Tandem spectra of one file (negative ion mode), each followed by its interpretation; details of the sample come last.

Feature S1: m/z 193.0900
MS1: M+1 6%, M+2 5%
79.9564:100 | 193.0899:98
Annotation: [M-H]- of C8H18O3S; best candidate, uncertain: octane-1-sulfonic acid, CCCCCCCCS(=O)(=O)O. Likely class: Organic sulfonic acids and derivatives. (p = 0.52). Elutes at 0.5 min. CE 57.
Candidates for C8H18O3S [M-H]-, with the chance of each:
  52% octane-1-sulfonic acid, CCCCCCCCS(=O)(=O)O
  48% other

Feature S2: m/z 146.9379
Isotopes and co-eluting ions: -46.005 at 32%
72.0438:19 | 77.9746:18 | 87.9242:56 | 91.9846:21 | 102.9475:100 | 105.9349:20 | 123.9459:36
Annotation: Likely iron adduct ion: FeC2H3O4-. (p = 0.96). Elutes at 0.6 min. CE 57.

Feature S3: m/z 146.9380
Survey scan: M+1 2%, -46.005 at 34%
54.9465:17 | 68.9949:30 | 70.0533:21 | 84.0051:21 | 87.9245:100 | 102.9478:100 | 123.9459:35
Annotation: Likely iron adduct ion: FeC2H3O4-. (p = 0.96). Elutes at 0.5 min. CE 57.

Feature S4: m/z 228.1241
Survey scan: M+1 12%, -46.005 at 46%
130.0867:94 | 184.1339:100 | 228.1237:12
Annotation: Tentative composition C11H18NO4-. (p = 0.81). Elutes at 0.5 min. CE 57.
Peaks:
  130.0867 = C6H12NO2- (C5H6O2 lost)
  184.1339 = C10H18NO2- (CO2 lost)
  228.1237 = C11H18NO4- precursor

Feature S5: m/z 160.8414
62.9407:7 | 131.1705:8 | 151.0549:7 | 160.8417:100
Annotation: Likely inorganic or metal-containing ion. A better scan would help confirm this. (p = 0.77). Elutes at 0.4 min. CE 57.

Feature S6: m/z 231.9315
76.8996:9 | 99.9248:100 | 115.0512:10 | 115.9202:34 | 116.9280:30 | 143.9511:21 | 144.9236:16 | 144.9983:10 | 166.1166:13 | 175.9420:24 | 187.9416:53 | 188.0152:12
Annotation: Likely inorganic or metal-containing ion. (p = 0.80). Elutes at 0.6 min. CE 57.

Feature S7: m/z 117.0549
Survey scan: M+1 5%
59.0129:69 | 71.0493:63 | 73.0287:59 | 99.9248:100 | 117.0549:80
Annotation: Composition C5H9O3-; not identified further. (p = 0.99). Elutes at 0.5 min. CE 57.
Peaks:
  59.0129 = C2H3O2- (C3H6O lost)
  71.0493 = C4H7O- (CH2O2 lost)
  73.0287 = C3H5O2- (C2H4O lost)
  117.0549 = C5H9O3- precursor

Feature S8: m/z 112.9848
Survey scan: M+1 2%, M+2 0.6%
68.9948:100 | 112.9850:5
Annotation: [M-H]- of C2HF3O2; best candidate, uncertain: Trifluoroacetic acid, O=C(O)C(F)(F)F. (p = 0.60). Elutes at 0.5 min. CE 57.
Peaks:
  68.9948 = CF3- (CO2 lost)
  112.9850 = C2F3O2- precursor
Candidates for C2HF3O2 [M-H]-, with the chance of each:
  60% Trifluoroacetic acid, O=C(O)C(F)(F)F
  40% other

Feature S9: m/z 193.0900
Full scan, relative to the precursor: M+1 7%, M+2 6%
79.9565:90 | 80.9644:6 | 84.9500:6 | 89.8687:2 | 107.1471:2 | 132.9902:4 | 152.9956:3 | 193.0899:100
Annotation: [M-H]- of C8H18O3S; best candidate, uncertain: octane-1-sulfonic acid, CCCCCCCCS(=O)(=O)O. Likely class: Organic sulfonic acids and derivatives. (p = 0.52). Elutes at 0.6 min. CE 57.
Peaks:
  80.9644 = HO3S-
  193.0899 = C8H17O3S- precursor
Candidates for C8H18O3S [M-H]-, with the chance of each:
  52% octane-1-sulfonic acid, CCCCCCCCS(=O)(=O)O
  48% other

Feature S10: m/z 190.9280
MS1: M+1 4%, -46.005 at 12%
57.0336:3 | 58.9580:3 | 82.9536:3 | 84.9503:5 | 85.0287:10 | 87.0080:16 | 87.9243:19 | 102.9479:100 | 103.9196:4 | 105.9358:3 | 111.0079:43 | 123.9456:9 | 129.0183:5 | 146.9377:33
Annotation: Likely inorganic or metal-containing ion. (p = 0.80). Elutes at 0.6 min. CE 57.

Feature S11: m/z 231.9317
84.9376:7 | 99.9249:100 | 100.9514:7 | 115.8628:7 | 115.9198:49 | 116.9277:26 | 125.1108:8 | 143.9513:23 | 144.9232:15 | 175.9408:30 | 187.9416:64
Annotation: Likely inorganic or metal-containing ion. (p = 0.80). Elutes at 0.5 min. CE 57.

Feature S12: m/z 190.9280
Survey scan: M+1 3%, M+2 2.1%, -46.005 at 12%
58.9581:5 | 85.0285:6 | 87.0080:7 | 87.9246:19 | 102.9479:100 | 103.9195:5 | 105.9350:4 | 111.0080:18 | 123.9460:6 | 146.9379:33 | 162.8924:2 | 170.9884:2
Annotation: Likely inorganic or metal-containing ion. (p = 0.80). Elutes at 0.5 min. CE 57.

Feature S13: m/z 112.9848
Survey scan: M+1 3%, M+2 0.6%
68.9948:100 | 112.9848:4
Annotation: [M-H]- of C2HF3O2, probably Trifluoroacetic acid, O=C(O)C(F)(F)F. Likely class: Carboxylic acids and derivatives. A better scan would help confirm this. (p = 0.78). Elutes at 0.6 min. CE 57.
Peaks:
  68.9948 = CF3- (CO2 lost)
  112.9848 = C2F3O2- precursor
Candidates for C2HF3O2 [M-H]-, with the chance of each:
  78% Trifluoroacetic acid, O=C(O)C(F)(F)F
  22% other

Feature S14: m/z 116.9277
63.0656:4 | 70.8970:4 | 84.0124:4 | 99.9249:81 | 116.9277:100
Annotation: Likely inorganic or metal-containing ion. (p = 0.65). Elutes at 0.4 min. CE 57.

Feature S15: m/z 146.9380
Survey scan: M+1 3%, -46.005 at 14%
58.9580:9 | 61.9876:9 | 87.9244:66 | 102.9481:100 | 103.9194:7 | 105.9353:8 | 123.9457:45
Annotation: Likely inorganic or metal-containing ion. (p = 0.80). Elutes at 0.4 min. CE 57.

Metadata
Instrument: Thermo Q Exactive HF hybrid Orbitrap
Sample metadata: medium: Brain Heart Infusion; run type: medium control; material: bacterial growth medium; treatment: Ranitidinehydrochloride; dose: 20 µM; chromatography: HILIC; ACQUITY UPLC BEH Amide (150 x 2.1mm,1.7um)
Title: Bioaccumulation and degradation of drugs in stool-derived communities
